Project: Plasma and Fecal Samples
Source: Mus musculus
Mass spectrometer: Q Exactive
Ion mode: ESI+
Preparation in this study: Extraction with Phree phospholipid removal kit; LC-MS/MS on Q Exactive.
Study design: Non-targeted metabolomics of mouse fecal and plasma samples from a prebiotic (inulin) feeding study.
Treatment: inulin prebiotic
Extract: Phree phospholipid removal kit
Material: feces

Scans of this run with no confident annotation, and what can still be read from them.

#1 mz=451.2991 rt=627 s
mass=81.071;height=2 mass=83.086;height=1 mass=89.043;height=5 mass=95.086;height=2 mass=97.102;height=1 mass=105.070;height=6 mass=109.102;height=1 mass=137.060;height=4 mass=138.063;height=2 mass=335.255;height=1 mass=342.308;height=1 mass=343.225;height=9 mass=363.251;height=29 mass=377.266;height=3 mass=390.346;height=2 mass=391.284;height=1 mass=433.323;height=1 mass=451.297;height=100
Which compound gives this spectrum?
Fragments with one fitting formula: 105.070 C8H9+, 95.086 C7H11+, 81.071 C6H9+.

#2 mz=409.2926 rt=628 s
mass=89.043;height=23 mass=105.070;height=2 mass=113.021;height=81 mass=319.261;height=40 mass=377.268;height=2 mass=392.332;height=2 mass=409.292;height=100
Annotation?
Ion C22H42NaO5+, likely [M+Na]+ of C22H42O5; structure open. (p = 0.71)

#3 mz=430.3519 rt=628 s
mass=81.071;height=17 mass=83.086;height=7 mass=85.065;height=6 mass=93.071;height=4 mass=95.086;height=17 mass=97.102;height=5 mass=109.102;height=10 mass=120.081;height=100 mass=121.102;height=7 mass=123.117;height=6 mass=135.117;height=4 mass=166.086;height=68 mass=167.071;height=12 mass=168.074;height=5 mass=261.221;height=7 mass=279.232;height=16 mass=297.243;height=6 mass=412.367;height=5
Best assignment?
Best ion formula, uncertain: C22H49NNaO5+. This ion alone may not settle the call. (p = 0.64)

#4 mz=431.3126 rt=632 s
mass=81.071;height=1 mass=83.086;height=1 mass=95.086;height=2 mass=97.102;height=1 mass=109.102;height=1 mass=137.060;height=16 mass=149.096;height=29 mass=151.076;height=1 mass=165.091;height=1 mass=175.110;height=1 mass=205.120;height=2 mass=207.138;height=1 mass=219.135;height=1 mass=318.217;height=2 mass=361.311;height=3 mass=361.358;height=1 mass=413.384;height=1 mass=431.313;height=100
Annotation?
Formula candidates: C25H44NaO4+ 0.09. Fragments with one fitting formula: 149.096 C10H13O+, 95.086 C7H11+.

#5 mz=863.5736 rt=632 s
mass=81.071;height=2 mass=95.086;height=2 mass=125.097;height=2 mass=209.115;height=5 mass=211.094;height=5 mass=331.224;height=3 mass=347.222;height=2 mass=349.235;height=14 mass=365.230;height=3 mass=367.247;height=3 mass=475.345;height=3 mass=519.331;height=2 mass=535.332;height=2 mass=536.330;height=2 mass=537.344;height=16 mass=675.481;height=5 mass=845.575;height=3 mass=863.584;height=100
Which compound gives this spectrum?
Fragments with one fitting formula: 125.097 C8H13O+, 95.086 C7H11+, 81.071 C6H9+.

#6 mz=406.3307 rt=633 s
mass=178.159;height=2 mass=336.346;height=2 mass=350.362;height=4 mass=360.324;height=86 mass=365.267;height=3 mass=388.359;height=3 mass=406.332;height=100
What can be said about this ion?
Best ion formula, uncertain: C23H45NNaO3+. This ion alone may not settle the call. (p = 0.64)

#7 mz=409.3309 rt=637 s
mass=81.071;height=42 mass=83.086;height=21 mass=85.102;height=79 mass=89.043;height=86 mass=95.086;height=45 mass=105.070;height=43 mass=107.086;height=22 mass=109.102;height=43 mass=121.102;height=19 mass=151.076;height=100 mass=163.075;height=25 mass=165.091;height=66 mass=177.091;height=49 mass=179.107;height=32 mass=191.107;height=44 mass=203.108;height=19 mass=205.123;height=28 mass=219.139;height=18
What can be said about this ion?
Fragments with one fitting formula: 109.102 C8H13+, 95.086 C7H11+, 85.102 C6H13+.

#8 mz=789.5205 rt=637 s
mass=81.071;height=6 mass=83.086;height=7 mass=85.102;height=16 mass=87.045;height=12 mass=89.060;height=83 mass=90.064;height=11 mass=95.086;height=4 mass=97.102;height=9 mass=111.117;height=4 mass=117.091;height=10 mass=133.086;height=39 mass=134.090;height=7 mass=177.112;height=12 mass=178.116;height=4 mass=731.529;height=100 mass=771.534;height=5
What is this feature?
Fragments with one fitting formula: 133.086 C6H13O3+, 89.060 C4H9O2+, 85.102 C6H13+. Possible markers: 133.086 (polyethylene glycol unit), 89.060 (polyethylene glycol unit).
